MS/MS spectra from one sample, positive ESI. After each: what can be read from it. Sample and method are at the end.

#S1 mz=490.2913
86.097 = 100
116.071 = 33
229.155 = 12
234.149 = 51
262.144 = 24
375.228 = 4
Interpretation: Likely formula C26H39N3O6 ([M+H]+, ion C26H40N3O6+). Estimated probability 0.86. Retention 229 s.
Peaks:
- m/z 86.097 C5H12N+
- m/z 116.071 C5H10NO2+
- m/z 229.155 C11H21N2O3+
- m/z 234.149 C14H20NO2+
- m/z 262.144 C15H20NO3+

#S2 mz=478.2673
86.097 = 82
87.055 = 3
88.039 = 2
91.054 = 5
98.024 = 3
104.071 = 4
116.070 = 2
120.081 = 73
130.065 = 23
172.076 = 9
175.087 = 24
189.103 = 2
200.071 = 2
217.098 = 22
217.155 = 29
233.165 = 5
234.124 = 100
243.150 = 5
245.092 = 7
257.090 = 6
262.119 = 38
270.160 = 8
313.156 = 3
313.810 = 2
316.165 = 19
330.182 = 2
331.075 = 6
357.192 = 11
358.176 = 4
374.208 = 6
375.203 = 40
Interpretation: Likely formula C23H35N5O6 ([M+H]+, ion C23H36N5O6+). Estimated probability 0.74. Retention 143 s.
Peaks:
- m/z 86.097 C5H12N+
- m/z 91.054 C7H7+
- m/z 120.081 C8H10N+
- m/z 130.065 C9H8N+
- m/z 172.076 C11H10NO+
- m/z 175.087 C10H11N2O+
- m/z 217.098 C12H13N2O2+
- m/z 217.155 C10H21N2O3+
- m/z 233.165 C14H21N2O+
- m/z 234.124 C12H16N3O2+
- m/z 243.150 C15H19N2O+
- m/z 245.092 C13H13N2O3+
- m/z 262.119 C13H16N3O3+
- m/z 270.160 C16H20N3O+
- m/z 316.165 C17H22N3O3+
- m/z 357.192 C19H25N4O3+
- m/z 358.176 C19H24N3O4+
- m/z 374.208 C20H28N3O4+
- m/z 375.203 C19H27N4O4+
Possible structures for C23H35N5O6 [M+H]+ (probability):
- CCC(NC(=O)C(NC(=O)C(CC(N)=O)NC(=O)C(N)Cc1ccccc1)C(C)CC)C(=O)O (in silico) (4%)
- CCC(C)C(N)C(=O)NCC(=O)NCC(=O)NC(Cc1ccccc1)C(=O)NC(C)C(=O)OC (in silico) (4%)
- CCC(C)C(NC(=O)C(Cc1ccccc1)NC(=O)C(N)CC(N)=O)C(=O)NCCCC(=O)O (in silico) (3%)
- not listed (89%)

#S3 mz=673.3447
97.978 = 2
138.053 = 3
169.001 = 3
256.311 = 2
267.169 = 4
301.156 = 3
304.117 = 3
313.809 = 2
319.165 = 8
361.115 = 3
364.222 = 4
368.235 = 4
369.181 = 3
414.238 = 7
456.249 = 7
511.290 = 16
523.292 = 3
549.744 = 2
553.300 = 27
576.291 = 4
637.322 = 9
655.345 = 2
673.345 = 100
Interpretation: Tentative composition C32H50N4NaO10+. This ion alone may not settle the call. Estimated probability 0.64. Retention 147 s.
Peaks:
- m/z 138.053 C5H9NNaO2+
- m/z 267.169 C12H24N2NaO3+
- m/z 304.117 C14H19NNaO5+
- m/z 319.165 C17H23N2O4+
- m/z 369.181 C21H25N2O4+
- m/z 511.290 C26H40N4NaO5+
- m/z 673.345 C32H50N4NaO10+ precursor

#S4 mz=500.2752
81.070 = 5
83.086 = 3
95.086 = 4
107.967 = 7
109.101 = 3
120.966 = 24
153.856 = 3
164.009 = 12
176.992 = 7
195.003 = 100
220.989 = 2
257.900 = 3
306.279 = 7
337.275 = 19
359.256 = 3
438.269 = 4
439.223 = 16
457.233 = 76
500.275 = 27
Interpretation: Likely formula C23H44NO7P ([M+Na]+, ion C23H44NNaO7P+). Estimated probability 0.90. Retention 333 s.
Peaks:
- m/z 81.070 C6H9+
- m/z 95.086 C7H11+
- m/z 164.009 C2H8NNaO4P+
- m/z 176.992 C3H7NaO5P+
- m/z 195.003 C3H9NaO6P+
- m/z 306.279 C20H36NO+
- m/z 337.275 C21H37O3+
- m/z 439.223 C21H37NaO6P+ (loss of C2H7NO)
- m/z 457.233 C21H39NaO7P+ (loss of C2H5N)
- m/z 500.275 C23H44NNaO7P+ precursor
Possible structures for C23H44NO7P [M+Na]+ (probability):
- GP-NAE 18:2, CCCCCC=CCC=CCCCCCCCC(=O)NCCOP(=O)(O)OCC(O)CO (24%)
- not listed (76%)

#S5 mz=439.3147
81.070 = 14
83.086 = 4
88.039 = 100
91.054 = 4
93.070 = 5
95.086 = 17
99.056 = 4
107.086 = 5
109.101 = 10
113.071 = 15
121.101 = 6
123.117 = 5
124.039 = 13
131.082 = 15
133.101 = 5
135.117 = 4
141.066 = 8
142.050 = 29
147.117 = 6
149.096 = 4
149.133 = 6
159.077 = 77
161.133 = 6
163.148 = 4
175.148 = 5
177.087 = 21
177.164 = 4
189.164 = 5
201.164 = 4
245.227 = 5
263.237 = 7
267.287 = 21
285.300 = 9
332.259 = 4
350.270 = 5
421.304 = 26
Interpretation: Mass differences fit H2O to 421.304. By mass alone: 161.133 C12H17+, 159.077 C6H11N2O3+, 149.133 C11H17+, 147.117 C11H15+, 142.050 C6H8NO3+, 141.066 C6H9N2O2+, 133.101 C10H13+, 131.082 C5H11N2O2+, 124.039 C6H6NO2+, 123.117 C9H15+, 121.101 C9H13+, 113.071 C5H9N2O+, 109.101 C8H13+, 95.086 C7H11+, 93.070 C7H9+, 88.039 C3H6NO2+, 81.070 C6H9+. Tentative formulas, best first: C22H44N2NaO5+ (91% of fragment height). Retention 365 s.

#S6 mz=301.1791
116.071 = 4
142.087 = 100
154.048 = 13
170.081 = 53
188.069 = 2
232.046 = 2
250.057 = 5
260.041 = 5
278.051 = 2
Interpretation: Unknown. Retention 135 s.

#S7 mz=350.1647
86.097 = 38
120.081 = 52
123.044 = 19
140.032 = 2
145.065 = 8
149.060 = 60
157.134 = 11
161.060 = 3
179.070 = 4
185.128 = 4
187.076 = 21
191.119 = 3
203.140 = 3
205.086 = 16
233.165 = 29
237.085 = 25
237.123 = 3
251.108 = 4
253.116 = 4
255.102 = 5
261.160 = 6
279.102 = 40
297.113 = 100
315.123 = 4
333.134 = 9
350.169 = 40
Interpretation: By mass alone: 157.134 C8H17N2O+, 123.044 C7H7O2+, 120.081 C8H10N+, 86.097 C5H12N+. Retention 135 s.

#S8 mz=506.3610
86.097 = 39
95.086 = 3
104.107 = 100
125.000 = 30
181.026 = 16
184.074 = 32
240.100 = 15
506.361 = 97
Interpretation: A weak lead: LPC O-18:2, C26H52NO6P, [M+H]+. Estimated probability 0.50. Retention 385 s.
Peaks:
- m/z 86.097 C5H12N+
- m/z 104.107 C5H14NO+
- m/z 125.000 C2H6O4P+
- m/z 181.026 C5H10O5P+
- m/z 184.074 C5H15NO4P+
- m/z 240.100 C8H19NO5P+
- m/z 506.361 C26H53NO6P+ precursor

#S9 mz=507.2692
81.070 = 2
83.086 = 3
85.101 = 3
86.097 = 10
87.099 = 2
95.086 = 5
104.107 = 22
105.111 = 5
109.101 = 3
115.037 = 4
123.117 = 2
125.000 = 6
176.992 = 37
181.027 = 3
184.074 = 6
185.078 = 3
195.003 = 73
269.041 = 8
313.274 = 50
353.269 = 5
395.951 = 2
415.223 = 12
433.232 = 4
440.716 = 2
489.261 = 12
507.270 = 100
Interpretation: By mass alone: 104.107 C5H14NO+, 95.086 C7H11+, 86.097 C5H12N+. Retention 383 s.

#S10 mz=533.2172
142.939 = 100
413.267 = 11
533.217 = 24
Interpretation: Tentative composition C26H42ClO5S2+. Estimated probability 0.60. Retention 222 s.
Peaks:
- m/z 142.939 C2H4ClOS2+
- m/z 533.217 C26H42ClO5S2+ precursor

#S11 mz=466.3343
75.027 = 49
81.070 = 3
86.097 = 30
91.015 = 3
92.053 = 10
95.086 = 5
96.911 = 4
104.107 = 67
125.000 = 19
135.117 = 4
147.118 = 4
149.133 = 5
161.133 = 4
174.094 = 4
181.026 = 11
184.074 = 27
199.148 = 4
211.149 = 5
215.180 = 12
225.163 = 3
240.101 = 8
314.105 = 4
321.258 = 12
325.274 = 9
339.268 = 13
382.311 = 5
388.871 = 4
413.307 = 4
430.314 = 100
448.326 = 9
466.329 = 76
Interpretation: Mass differences fit 2 H2O to 430.314. By mass alone: 104.107 C5H14NO+, 95.086 C7H11+, 86.097 C5H12N+. Tentative formulas, best first: C27H48NO3S+ (75% of fragment height). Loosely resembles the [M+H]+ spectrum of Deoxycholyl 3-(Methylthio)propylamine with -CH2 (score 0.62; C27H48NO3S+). Retention 344 s.

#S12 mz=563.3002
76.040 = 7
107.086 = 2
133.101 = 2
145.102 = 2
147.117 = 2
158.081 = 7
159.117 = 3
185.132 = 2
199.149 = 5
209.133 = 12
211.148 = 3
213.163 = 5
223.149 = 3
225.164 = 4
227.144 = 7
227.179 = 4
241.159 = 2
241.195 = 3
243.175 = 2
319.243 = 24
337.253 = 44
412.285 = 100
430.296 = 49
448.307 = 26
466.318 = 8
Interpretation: Ion formula C26H47N2O9S+; adduct and structure open. Retention 191 s.

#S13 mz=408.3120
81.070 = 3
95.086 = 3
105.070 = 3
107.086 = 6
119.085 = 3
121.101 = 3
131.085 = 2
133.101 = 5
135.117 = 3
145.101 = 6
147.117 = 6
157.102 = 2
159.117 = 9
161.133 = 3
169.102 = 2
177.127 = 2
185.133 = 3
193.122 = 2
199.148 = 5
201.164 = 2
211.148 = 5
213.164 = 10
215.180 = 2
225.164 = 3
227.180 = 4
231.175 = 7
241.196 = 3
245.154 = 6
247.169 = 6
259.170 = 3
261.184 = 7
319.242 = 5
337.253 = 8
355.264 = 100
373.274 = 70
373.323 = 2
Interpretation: [M+NH4]+ of C24H38O4; a weak lead is 7alpha-hydroxy-3-oxo-5beta-cholan-24-oate, CC(CCC(=O)O)C1CCC2C3C(O)CC4CC(=O)CCC4(C)C3CCC12C or something close to it. Estimated probability 0.68. Retention 225 s.
Peaks:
- m/z 107.086 C8H11+
- m/z 133.101 C10H13+
- m/z 145.101 C11H13+
- m/z 147.117 C11H15+
- m/z 159.117 C12H15+
- m/z 199.148 C15H19+
- m/z 211.148 C16H19+
- m/z 213.164 C16H21+
- m/z 231.175 C16H23O+
- m/z 247.169 C16H23O2+
- m/z 261.184 C17H25O2+
- m/z 319.242 C24H31+ (loss of H11NO4)
- m/z 337.253 C24H33O+ (loss of H9NO3)
- m/z 355.264 C24H35O2+ (loss of 2 H2O + NH3)
- m/z 373.274 C24H37O3+ (loss of H2O + NH3)
Possible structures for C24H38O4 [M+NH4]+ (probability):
- Apocholic acid, CC(CCC(=O)O)C1CCC2=C3CCC4CC(O)CCC4(C)C3CC(O)C21C (30%)
- 7alpha-hydroxy-3-oxo-5beta-cholan-24-oate, CC(CCC(=O)O)C1CCC2C3C(O)CC4CC(=O)CCC4(C)C3CCC12C (12%)
- not listed (58%)

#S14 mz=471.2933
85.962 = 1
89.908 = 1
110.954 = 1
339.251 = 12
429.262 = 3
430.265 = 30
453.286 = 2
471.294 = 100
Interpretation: Mass differences fit C5H8O4 to 339.251. Retention 240 s.

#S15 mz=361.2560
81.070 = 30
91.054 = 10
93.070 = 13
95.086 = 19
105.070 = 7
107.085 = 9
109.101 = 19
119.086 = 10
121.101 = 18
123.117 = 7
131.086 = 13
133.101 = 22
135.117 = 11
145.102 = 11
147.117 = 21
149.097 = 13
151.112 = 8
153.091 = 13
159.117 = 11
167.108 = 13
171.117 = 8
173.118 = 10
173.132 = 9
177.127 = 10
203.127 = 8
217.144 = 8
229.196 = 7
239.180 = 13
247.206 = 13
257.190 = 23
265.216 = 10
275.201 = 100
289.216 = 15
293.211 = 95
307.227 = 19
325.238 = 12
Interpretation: By mass alone: 173.132 C13H17+, 171.117 C13H15+, 159.117 C12H15+, 151.112 C10H15O+, 149.097 C10H13O+, 147.117 C11H15+, 145.102 C11H13+, 135.117 C10H15+, 133.101 C10H13+, 131.086 C10H11+, 123.117 C9H15+, 121.101 C9H13+, 119.086 C9H11+, 109.101 C8H13+, 107.085 C8H11+, 105.070 C8H9+, 95.086 C7H11+, 93.070 C7H9+, 91.054 C7H7+, 81.070 C6H9+. Retention 263 s.

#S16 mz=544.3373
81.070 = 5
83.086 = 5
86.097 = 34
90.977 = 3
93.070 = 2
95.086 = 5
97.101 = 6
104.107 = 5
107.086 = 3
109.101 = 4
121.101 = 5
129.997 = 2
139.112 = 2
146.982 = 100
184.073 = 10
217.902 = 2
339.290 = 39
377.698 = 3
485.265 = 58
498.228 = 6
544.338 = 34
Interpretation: Probably LPC 18:1, C26H52NO7P, as [M+Na]+. Estimated probability 0.88. Retention 360 s.
Peaks:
- m/z 81.070 C6H9+
- m/z 83.086 C6H11+
- m/z 86.097 C5H12N+
- m/z 95.086 C7H11+
- m/z 97.101 C7H13+
- m/z 104.107 C5H14NO+
- m/z 109.101 C8H13+
- m/z 121.101 C9H13+
- m/z 146.982 C2H5NaO4P+
- m/z 339.290 C21H39O3+
- m/z 485.265 C23H43NaO7P+ (loss of C3H9N)
- m/z 544.338 C26H52NNaO7P+ precursor

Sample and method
Source: Mus musculus
MS platform: Q Exactive
Preparation in this study: Feces homogenized in 50% MeOH/water 1:10 w/v, dried, resuspended with sulfadimethoxine standard. Kinetex polar C18 UPLC, Q Exactive Orbitrap, positive ESI, data-dependent MS/MS.
Sample: extract: 50% methanol in water; material: feces; method: LC-MS/MS positive mode, Q Exactive, C18
Data set: Sex differences in HCC mouse fecal
